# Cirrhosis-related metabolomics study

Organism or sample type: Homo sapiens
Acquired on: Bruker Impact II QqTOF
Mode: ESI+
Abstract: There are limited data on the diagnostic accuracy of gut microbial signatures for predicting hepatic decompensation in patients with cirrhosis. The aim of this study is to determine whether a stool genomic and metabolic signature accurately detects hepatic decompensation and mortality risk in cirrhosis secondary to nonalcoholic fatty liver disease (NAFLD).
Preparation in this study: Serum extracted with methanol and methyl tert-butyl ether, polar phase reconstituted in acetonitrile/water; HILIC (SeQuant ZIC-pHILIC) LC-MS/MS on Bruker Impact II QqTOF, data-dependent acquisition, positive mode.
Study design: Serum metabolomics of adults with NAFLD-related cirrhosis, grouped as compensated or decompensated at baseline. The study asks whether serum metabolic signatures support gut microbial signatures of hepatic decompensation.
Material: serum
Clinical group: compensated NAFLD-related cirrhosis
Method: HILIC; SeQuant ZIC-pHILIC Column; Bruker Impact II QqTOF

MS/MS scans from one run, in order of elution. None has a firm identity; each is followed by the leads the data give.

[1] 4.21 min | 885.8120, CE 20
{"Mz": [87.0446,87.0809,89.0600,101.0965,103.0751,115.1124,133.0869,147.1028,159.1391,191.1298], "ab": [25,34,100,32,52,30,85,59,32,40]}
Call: By mass alone: 89.0600 C4H9O2+, 87.0446 C4H7O2+. Possible markers: 89.0600 (polyethylene glycol unit). The spectrum may be mixed.

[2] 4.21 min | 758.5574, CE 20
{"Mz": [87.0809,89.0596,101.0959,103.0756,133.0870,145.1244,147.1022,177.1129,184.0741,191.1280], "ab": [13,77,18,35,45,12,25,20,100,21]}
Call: By mass alone: 89.0596 C4H9O2+. Possible markers: 89.0596 (polyethylene glycol unit).

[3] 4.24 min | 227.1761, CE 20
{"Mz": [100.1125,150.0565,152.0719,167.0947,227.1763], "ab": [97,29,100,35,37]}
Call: The ion is C12H23N2O2+. This scan alone may not settle the call.
Chance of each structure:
1,8-diazacyclotetradeca-7,14-diene-7,14-diol, OC1=NCCCCCC(O)=NCCCCC1 as [M+H]+, p=29%
N-(6-aminohexanoyl)-6-aminohexanoic acid, NCCCCCC(=O)NCCCCCC(=O)O as [M+H-H2O]+, p=14%
6-(3,4,5,6-tetrahydro-2H-azepin-7-ylamino)hexanoic acid, O=C(O)CCCCCNC1=NCCCCC1 as [M+H]+, p=8%
something else, p=49%
Peak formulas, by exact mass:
100.1125 = C6H14N+
227.1763 = precursor

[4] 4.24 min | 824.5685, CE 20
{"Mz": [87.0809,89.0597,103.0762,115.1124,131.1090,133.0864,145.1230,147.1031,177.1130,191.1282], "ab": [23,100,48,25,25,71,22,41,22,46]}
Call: By mass alone: 131.1090 C7H15O2+, 89.0597 C4H9O2+. Possible markers: 89.0597 (polyethylene glycol unit). The spectrum may be mixed.

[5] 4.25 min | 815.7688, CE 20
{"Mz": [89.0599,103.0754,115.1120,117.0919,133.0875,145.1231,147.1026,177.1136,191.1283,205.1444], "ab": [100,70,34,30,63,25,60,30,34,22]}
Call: By mass alone: 89.0599 C4H9O2+. Possible markers: 89.0599 (polyethylene glycol unit). The spectrum may be mixed.

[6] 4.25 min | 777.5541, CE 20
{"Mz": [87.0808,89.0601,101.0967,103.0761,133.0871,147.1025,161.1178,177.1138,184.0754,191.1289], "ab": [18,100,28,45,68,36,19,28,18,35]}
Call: By mass alone: 89.0601 C4H9O2+. Possible markers: 89.0601 (polyethylene glycol unit). The spectrum may be mixed.

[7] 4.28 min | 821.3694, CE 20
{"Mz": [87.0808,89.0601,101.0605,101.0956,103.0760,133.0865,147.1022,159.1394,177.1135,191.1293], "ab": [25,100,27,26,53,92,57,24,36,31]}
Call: By mass alone: 89.0601 C4H9O2+. Possible markers: 89.0601 (polyethylene glycol unit). The spectrum may be mixed.

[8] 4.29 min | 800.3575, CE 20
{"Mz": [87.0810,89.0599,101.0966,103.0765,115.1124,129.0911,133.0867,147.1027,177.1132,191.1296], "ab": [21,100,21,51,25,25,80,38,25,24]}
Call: By mass alone: 89.0599 C4H9O2+. Possible markers: 89.0599 (polyethylene glycol unit). The spectrum may be mixed.

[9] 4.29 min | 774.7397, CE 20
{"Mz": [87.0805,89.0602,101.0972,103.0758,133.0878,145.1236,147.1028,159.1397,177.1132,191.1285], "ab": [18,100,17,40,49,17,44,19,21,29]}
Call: By mass alone: 89.0602 C4H9O2+. Possible markers: 89.0602 (polyethylene glycol unit). The spectrum may be mixed.

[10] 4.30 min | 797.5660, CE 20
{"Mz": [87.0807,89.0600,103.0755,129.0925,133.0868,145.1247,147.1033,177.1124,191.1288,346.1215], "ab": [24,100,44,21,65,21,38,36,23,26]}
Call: By mass alone: 145.1247 C8H17O2+, 89.0600 C4H9O2+. Possible markers: 89.0600 (polyethylene glycol unit). The spectrum may be mixed.

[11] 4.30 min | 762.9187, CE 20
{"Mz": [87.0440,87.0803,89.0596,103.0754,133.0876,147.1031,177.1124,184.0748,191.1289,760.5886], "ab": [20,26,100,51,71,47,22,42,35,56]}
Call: By mass alone: 89.0596 C4H9O2+, 87.0440 C4H7O2+. Possible markers: 89.0596 (polyethylene glycol unit). The spectrum may be mixed.

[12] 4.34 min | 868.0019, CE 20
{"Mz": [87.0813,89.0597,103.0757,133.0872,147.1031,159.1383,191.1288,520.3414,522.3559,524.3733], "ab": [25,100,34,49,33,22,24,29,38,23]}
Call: By mass alone: 89.0597 C4H9O2+. Possible markers: 89.0597 (polyethylene glycol unit). The spectrum may be mixed.

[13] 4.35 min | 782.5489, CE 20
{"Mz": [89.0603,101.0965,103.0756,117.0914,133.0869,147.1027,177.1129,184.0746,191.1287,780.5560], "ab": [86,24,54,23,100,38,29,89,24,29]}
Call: By mass alone: 89.0603 C4H9O2+. Possible markers: 89.0603 (polyethylene glycol unit). The spectrum may be mixed.

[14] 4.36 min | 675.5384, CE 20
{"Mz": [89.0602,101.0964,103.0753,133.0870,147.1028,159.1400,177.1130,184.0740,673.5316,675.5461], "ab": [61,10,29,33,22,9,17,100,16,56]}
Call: Probably SM 32:1;O2, C37H75N2O6P, as [M+H]+. This scan alone may not settle the call. The spectrum may be mixed.
Peak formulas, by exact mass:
101.0964 = C6H13O+
103.0753 = C5H11O2+
147.1028 = C7H15O3+
159.1400 = C9H19O2+
184.0740 = C5H15NO4P+
675.5461 = precursor

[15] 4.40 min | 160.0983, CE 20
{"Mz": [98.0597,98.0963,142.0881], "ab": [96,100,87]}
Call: C7H14NO3+; most likely C7H13NO3 as [M+H]+. No structure assigned.
Peak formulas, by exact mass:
98.0597 = C5H8NO+
98.0963 = C6H12N+
142.0881 = C7H12NO2+
